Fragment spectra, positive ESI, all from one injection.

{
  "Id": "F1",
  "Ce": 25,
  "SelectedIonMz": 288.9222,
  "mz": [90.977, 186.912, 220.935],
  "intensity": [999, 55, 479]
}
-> Likely inorganic or metal-containing ion. (p = 0.65). Retention time: 21.8 min.

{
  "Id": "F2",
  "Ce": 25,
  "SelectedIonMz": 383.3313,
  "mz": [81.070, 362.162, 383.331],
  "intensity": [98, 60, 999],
  "assignment": ["C6H9+", "", "C27H43O+ precursor"]
}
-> Tentative composition C27H43O+. This scan alone may not settle the call. (p = 0.70). Retention time: 21.9 min.
Candidates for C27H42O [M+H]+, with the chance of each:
  3,5-cholestadien-7-one, CC(C)CCCC(C)C1CCC2C3C(=O)C=C4C=CCCC4(C)C3CCC12C 22%
  none of these 78%

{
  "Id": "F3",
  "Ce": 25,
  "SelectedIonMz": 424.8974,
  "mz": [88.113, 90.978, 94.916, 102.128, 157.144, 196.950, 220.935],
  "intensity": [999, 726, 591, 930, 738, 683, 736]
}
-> Likely inorganic or metal-containing ion. This scan alone may not settle the call. (p = 0.78) The spectrum may be mixed. Retention time: 21.9 min.

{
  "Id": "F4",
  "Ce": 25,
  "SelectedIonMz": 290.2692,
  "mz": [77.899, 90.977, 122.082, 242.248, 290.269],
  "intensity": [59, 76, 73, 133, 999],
  "assignment": ["", "", "C4H12NO3+", "C15H32NO+ (loss of CH4O2)", "C16H36NO3+ precursor"]
}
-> Tentative composition C16H36NO3+. (p = 0.88). Retention time: 21.8 min.

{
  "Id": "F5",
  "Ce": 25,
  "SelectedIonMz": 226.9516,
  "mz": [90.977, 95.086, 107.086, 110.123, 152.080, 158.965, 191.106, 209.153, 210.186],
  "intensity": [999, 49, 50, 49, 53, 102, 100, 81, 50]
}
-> Reads as salt cluster ion (C3HO4F3Na3+). (p = 0.97). Retention time: 21.8 min.

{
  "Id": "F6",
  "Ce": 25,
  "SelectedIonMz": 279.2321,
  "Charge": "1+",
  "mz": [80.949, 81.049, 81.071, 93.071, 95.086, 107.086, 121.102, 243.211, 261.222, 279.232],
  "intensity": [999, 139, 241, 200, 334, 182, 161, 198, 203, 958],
  "assignment": ["", "", "C6H9+", "C7H9+", "C7H11+", "C8H11+", "C9H13+", "C18H27+ (loss of 2 H2O)", "C18H29O+ (loss of H2O)", "C18H31O2+ precursor"]
}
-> Ion formula C18H31O2+; adduct and structure open. This scan alone may not settle the call. (p = 0.98) The spectrum may be mixed. Retention time: 21.9 min.

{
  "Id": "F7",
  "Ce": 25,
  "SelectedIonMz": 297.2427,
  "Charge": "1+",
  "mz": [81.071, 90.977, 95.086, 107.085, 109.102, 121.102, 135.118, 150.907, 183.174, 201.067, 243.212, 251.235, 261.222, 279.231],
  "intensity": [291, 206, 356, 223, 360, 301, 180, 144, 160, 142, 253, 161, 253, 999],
  "assignment": ["C6H9+", "", "C7H11+", "C8H11+", "C8H13+", "C9H13+", "C10H15+", "", "", "", "C18H27+ (loss of 3 H2O)", "", "C18H29O+ (loss of 2 H2O)", ""]
}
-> Ion formula C18H33O3+; adduct and structure open. (p = 1.00). Retention time: 21.8 min.

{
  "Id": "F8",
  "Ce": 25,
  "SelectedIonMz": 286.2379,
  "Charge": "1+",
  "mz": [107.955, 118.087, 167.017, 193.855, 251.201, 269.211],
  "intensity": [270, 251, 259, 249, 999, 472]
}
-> Ion formula C16H32NO3+; adduct and structure open. Retention time: 21.8 min.

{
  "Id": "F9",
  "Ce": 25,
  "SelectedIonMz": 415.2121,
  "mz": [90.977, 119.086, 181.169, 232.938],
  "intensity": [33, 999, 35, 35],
  "assignment": ["", "C9H11+", "", ""]
}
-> Tentative composition C24H31O6+. (p = 0.77). Retention time: 21.8 min.
Candidates, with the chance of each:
  Schizandrin, COc1cc2c(c(OC)c1OC)-c1c(cc(OC)c(OC)c1OC)CC(C)(O)C(C)C2 as [M+H-H2O]+ 30%
  Dimethyldibenzylidene sorbitol, Cc1ccc(C2OC3COC(c4ccc(C)c(C)c4)OC3C(C(O)CO)O2)cc1C as [M+H]+ 7%
  CCc1ccc(C2OC3COC(c4ccc(CC)cc4)OC3C(C(O)CO)O2)cc1 as [M+H]+ 3%
  none of these 60%

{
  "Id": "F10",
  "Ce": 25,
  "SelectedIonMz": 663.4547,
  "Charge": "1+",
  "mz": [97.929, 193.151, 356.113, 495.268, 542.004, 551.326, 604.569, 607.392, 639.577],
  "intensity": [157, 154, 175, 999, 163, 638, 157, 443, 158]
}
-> Ion formula C42H64O4P+; adduct and structure open. This scan alone may not settle the call. Retention time: 21.9 min.

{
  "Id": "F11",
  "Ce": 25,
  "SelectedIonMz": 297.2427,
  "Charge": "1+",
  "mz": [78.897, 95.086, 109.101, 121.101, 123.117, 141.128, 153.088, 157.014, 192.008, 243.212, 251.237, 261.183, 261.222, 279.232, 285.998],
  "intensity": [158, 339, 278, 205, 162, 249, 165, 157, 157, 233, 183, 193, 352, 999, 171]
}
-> C18H33O3+; most likely C18H32O3 as [M+H]+. No structure assigned. Retention time: 21.9 min.

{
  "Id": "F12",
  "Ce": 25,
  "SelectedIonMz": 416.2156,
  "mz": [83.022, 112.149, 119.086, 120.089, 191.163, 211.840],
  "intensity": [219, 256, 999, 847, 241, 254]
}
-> Tentative composition C24H31O6+. What was isolated is the M+1 isotope of that ion. Retention time: 21.8 min.

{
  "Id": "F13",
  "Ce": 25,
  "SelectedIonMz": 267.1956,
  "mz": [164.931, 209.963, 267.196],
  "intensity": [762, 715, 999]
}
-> Ion formula C16H27O3+; adduct and structure open. This scan alone may not settle the call. The spectrum may be mixed. Retention time: 21.9 min.

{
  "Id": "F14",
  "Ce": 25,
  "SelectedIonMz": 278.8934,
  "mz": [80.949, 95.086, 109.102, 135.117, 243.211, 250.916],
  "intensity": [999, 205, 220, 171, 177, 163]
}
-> Likely inorganic or metal-containing ion. This scan alone may not settle the call. (p = 0.78) The spectrum may be mixed. Retention time: 21.9 min.

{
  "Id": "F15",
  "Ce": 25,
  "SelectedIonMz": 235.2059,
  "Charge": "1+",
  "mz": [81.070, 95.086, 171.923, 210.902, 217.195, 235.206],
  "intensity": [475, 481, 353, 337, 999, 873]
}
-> Tentative composition C16H27O+. Retention time: 21.8 min.

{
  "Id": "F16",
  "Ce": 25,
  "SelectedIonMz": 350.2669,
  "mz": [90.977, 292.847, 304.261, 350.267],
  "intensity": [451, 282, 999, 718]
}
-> Tentative composition C19H37NNaO3+. Retention time: 21.9 min.

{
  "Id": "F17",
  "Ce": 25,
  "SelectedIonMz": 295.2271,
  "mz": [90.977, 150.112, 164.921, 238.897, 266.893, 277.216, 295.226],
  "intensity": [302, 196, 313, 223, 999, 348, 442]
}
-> Tentative composition C18H31O3+. This scan alone may not settle the call. Some main peaks are unassigned, so the spectrum may be mixed. The spectrum may be mixed. Retention time: 21.9 min.

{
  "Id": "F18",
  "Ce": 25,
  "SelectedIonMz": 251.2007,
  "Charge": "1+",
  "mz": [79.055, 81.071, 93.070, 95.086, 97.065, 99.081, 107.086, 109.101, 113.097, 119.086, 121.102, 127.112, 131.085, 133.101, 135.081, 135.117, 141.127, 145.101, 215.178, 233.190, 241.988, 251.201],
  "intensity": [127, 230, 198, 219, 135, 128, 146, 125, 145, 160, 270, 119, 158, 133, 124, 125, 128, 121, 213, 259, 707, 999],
  "assignment": ["C6H7+", "C6H9+", "C7H9+", "C7H11+", "C6H9O+", "C6H11O+", "C8H11+", "C8H13+", "C7H13O+", "C9H11+", "C9H13+", "C8H15O+", "C10H11+", "", "C9H11O+", "C10H15+", "C9H17O+", "", "", "C16H25O+ (loss of H2O)", "", "C16H27O2+ precursor"]
}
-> Ion formula C16H27O2+; adduct and structure open. (p = 0.91). Retention time: 21.9 min.

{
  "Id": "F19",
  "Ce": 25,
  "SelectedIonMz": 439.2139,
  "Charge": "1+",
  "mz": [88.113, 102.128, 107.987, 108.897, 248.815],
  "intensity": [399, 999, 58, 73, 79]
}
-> Fragments with one fitting formula: 102.128 C6H16N+, 88.113 C5H14N+. Retention time: 21.8 min.

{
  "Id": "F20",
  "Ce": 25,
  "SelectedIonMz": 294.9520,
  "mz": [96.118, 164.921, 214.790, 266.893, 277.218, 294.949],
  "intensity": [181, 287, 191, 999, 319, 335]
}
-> Likely inorganic or metal-containing ion. (p = 0.65) The spectrum may be mixed. Retention time: 21.8 min.

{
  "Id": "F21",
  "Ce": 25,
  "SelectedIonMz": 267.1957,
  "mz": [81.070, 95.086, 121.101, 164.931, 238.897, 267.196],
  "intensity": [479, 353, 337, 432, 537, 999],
  "assignment": ["C6H9+", "C7H11+", "C9H13+", "", "", "C16H27O3+ precursor"]
}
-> Tentative composition C16H27O3+. This scan alone may not settle the call. (p = 0.83). Retention time: 21.8 min.
Candidates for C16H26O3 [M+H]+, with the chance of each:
  CC1CCC2C(C)COC3CC4(C)CCC1C32OO4 12%
  17-methyl-1,6-dioxacycloheptadeca-4,7-dien-2-one, CC1CCCCCCCCC=COC=CCC(=O)O1 8%
  COC(=O)C1=CCC(C(C)(O)CCC=C(C)C)CC1 4%
  none of these 76%

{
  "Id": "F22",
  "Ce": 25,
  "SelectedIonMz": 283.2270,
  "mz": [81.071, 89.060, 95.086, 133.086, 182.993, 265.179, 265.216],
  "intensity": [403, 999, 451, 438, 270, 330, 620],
  "assignment": ["C6H9+", "", "C7H11+", "", "", "", ""]
}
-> C17H31O3+; most likely C17H30O3 as [M+H]+. No structure assigned. (p = 0.77) The spectrum may be mixed. Retention time: 21.8 min.

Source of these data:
Mass spectrometer: Thermo Q Exactive Orbitrap
Run type: pooled QC
Method: positive ion mode
Sample: chromatography: Reversed phase; ACQUITY UPLC CSH C18 (150 x 2.1mm,1.7um); material: Renal cancer cells (RCC4); sample source: Renal cancer cells (RCC4) Factor Value[Ion
Study: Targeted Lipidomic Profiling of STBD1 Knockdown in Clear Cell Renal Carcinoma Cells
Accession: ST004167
